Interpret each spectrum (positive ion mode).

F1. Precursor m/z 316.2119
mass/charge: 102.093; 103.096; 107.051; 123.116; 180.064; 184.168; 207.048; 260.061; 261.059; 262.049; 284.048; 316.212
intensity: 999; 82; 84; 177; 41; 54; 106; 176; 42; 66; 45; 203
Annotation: Composition C16H30NO5+; not identified further. This scan alone may not settle the call. Some main peaks are unassigned, so the spectrum may be mixed. Observed at 2.3 min.

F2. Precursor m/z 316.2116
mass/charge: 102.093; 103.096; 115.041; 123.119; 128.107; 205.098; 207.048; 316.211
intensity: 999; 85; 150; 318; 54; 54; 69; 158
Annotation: Best ion formula, uncertain: C16H30NO5+. This scan alone may not settle the call. Some main peaks are unassigned, so the spectrum may be mixed. Observed at 2.3 min.

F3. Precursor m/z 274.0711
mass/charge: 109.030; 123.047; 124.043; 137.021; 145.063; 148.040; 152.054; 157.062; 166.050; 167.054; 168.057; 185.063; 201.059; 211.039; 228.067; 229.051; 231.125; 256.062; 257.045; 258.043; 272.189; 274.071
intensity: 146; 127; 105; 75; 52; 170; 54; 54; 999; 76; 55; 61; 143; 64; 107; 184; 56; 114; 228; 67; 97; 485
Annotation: Best ion formula, uncertain: C14H12NO5+. Confidence 0.87. Observed at 2.4 min.
Peak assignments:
  148.040 = C8H6NO2+
  166.050 = C8H8NO3+
  211.039 = C13H7O3+ (loss of CH5NO2)
  228.067 = C13H10NO3+ (loss of CH2O2)
  229.051 = C13H9O4+ (loss of CH3NO)
  256.062 = C14H10NO4+ (loss of H2O)
  257.045 = C14H9O5+ (loss of NH3)
  274.071 = precursor

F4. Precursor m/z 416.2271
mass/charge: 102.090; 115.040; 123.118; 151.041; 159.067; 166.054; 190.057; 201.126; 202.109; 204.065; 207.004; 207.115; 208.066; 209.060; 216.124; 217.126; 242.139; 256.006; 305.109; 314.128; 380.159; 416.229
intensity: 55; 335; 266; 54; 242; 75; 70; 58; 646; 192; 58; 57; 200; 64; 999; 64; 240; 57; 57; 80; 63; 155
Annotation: Ion C20H34NO8+, likely [M+H]+ of C20H33NO8; structure open. This scan alone may not settle the call. Confidence 0.91. Observed at 2.4 min.
Peak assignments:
  115.040 = C5H7O3+
  123.118 = C9H15+
  202.109 = C9H16NO4+
  209.060 = C14H9O2+
  216.124 = C10H18NO4+
  242.139 = C12H20NO4+
  416.229 = precursor
Candidates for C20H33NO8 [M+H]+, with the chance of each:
  COC(=O)CCC(=O)OCCN1C(C)(C)CC(OC(=O)CCC(=O)O)CC1(C)C (in silico) (0.16)
  something else (0.84)

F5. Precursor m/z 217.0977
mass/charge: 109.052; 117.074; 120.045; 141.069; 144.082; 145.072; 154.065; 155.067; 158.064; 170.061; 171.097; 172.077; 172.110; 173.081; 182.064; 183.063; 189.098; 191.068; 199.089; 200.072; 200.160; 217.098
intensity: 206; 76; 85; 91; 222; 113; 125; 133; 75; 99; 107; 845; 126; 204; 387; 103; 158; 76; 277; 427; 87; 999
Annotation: Ion C12H13N2O2+, likely [M+H]+ of C12H12N2O2; structure open. Confidence 0.79. Observed at 2.6 min.
Peak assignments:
  109.052 = C6H7NO+•
  120.045 = C7H6NO+ (loss of C5H7NO)
  141.069 = C11H9+ (loss of CH4N2O2)
  144.082 = C10H10N+ (loss of C2H3NO2)
  154.065 = C11H8N+ (loss of CH5NO2)
  170.061 = C11H8NO+ (loss of CH5NO)
  172.077 = C11H10NO+ (loss of CH3NO)
  200.072 = C12H10NO2+ (loss of NH3)
  217.098 = precursor

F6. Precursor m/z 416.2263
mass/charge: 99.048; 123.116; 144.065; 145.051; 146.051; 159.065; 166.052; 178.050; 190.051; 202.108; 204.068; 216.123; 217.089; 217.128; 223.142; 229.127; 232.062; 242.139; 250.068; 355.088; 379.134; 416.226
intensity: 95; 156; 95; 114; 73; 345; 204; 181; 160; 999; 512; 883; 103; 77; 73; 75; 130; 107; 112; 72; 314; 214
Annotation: Ion C20H34NO8+, likely [M+H]+ of C20H33NO8; structure open. This scan alone may not settle the call. Confidence 0.87. Observed at 2.6 min.
Peak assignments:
  123.116 = C9H15+
  144.065 = C6H10NO3+
  159.065 = C7H11O4+
  178.050 = C9H8NO3+
  190.051 = C10H8NO3+
  202.108 = C9H16NO4+
  216.123 = C10H18NO4+
  217.089 = C16H11N+•
  242.139 = C12H20NO4+
  416.226 = precursor
Candidates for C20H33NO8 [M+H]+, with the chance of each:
  COC(=O)CCC(=O)OCCN1C(C)(C)CC(OC(=O)CCC(=O)O)CC1(C)C (in silico) (0.14)
  something else (0.86)

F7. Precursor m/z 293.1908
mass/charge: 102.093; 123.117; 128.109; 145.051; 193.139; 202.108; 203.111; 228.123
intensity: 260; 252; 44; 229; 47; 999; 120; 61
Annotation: By mass alone: 123.117 C9H15+, 102.093 C5H12NO+. No formula scored well. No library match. Observed at 2.6 min.

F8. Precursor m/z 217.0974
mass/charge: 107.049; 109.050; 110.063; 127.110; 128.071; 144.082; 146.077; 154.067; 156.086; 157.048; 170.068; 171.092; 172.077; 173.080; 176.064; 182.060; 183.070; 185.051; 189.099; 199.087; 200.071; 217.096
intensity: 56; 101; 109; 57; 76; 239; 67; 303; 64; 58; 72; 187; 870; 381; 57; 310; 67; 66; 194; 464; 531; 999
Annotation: Neutral losses: NH3 to 200.071, H2O to 199.087, H2O + NH3 to 182.060, CH3NO to 172.077. Tentative formulas, best first: C12H13N2O2+ 0.91. Top candidate: [M+H]+ of C12H12N2O2. If C12H13N2O2+: fragment formulas: 200.071 C12H10NO2+, 199.087 C12H11N2O+, 182.060 C12H8NO+, 172.077 C11H10NO+, 171.092 C11H11N2+, 128.071 C6H10NO2+, 107.049 C7H7O+. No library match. Observed at 2.6 min.

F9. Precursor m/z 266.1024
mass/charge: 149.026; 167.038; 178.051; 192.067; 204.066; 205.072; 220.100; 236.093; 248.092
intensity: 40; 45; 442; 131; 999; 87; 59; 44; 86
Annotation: Tentatively Meyeroguilline A, O=C(O)CCCCN1Cc2c(O)cc(O)cc2C1=O (C13H15NO5, [M+H]+). Confidence 0.64. Observed at 2.6 min.
Peak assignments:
  178.051 = C9H8NO3+ (loss of C4H8O2)
  192.067 = C10H10NO3+ (loss of C3H6O2)
  204.066 = C11H10NO3+ (loss of C2H6O2)
  236.093 = C12H14NO4+ (loss of CH2O)
  248.092 = C13H14NO4+ (loss of H2O)
Candidates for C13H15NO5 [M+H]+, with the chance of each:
  Meyeroguilline A, O=C(O)CCCCN1Cc2c(O)cc(O)cc2C1=O (0.64)
  something else (0.36)

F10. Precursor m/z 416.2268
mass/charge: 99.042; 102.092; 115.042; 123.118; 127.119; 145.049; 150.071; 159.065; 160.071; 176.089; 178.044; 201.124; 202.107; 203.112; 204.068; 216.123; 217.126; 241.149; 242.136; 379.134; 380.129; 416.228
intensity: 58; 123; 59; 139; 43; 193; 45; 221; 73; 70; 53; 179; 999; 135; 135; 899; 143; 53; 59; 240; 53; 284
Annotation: Ion C20H34NO8+, likely [M+H]+ of C20H33NO8; structure open. This scan alone may not settle the call. Confidence 0.90. Observed at 2.6 min.
Peak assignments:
  102.092 = C5H12NO+
  123.118 = C9H15+
  145.049 = C6H9O4+
  159.065 = C7H11O4+
  202.107 = C9H16NO4+
  216.123 = C10H18NO4+
  416.228 = precursor
Candidates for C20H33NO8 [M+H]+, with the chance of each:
  COC(=O)CCC(=O)OCCN1C(C)(C)CC(OC(=O)CCC(=O)O)CC1(C)C (in silico) (0.14)
  something else (0.86)

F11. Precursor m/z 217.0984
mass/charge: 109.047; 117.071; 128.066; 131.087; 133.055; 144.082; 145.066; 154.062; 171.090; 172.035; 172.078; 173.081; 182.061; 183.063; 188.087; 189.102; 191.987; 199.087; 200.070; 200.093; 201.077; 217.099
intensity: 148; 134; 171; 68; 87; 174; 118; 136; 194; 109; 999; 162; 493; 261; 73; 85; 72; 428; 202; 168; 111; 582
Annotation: Best ion formula, uncertain: C12H13N2O2+. This scan alone may not settle the call. Observed at 2.6 min.

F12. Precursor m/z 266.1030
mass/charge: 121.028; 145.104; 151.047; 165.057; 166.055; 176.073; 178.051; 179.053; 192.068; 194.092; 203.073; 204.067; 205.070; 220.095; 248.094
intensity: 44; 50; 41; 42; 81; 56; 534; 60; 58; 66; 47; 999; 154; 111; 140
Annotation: Ion C13H16NO5+, likely [M+H]+ of C13H15NO5; structure open. This scan alone may not settle the call. Confidence 0.74. Observed at 2.6 min.
Peak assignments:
  121.028 = C7H5O2+
  178.051 = C9H8NO3+ (loss of C4H8O2)
  204.067 = C11H10NO3+ (loss of C2H6O2)
  248.094 = C13H14NO4+ (loss of H2O)

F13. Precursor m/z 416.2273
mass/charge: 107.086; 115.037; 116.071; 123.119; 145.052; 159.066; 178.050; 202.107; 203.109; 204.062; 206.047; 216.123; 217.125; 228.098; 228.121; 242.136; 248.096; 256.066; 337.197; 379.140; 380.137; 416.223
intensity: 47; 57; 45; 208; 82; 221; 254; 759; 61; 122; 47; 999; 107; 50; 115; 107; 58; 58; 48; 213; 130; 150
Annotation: Ion C20H34NO8+, likely [M+H]+ of C20H33NO8; structure open. This scan alone may not settle the call. Confidence 0.90. Observed at 2.7 min.
Peak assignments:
  107.086 = C8H11+
  116.071 = C5H10NO2+
  159.066 = C7H11O4+
  178.050 = C9H8NO3+
  202.107 = C9H16NO4+
  206.047 = C10H8NO4+
  216.123 = C10H18NO4+
Candidates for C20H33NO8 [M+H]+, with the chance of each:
  COC(=O)CCC(=O)OCCN1C(C)(C)CC(OC(=O)CCC(=O)O)CC1(C)C (in silico) (0.14)
  something else (0.86)

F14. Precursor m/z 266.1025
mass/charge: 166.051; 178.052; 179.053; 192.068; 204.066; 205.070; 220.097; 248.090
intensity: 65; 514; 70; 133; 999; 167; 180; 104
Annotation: Ion C13H16NO5+, likely [M+H]+ of C13H15NO5; structure open. This scan alone may not settle the call. Confidence 0.76. Observed at 2.7 min.
Peak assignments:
  166.051 = C8H8NO3+
  204.066 = C11H10NO3+ (loss of C2H6O2)
  220.097 = C12H14NO3+ (loss of CH2O2)

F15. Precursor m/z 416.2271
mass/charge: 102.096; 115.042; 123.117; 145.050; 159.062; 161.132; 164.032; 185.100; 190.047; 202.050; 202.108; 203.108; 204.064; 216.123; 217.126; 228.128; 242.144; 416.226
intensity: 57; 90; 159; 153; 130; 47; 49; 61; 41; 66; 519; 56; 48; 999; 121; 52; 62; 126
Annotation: Ion C20H34NO8+, likely [M+H]+ of C20H33NO8; structure open. This scan alone may not settle the call. Confidence 0.91. Observed at 2.7 min.
Peak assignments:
  123.117 = C9H15+
  145.050 = C6H9O4+
  161.132 = C12H17+
  202.050 = C11H8NO3+
  202.108 = C9H16NO4+
  203.108 = C13H15O2+
  216.123 = C10H18NO4+
  416.226 = precursor
Candidates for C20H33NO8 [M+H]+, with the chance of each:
  COC(=O)CCC(=O)OCCN1C(C)(C)CC(OC(=O)CCC(=O)O)CC1(C)C (in silico) (0.16)
  something else (0.84)

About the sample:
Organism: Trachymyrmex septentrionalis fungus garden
MS platform: maXis
Sample metadata: extract: dichloromethane:methanol 2:1; method: C18 reversed phase, ESI positive, maXis Q-TOF; material: ant trash material
Study: 3D Trachymyrmex septentrionalis fungus garden deconstruction
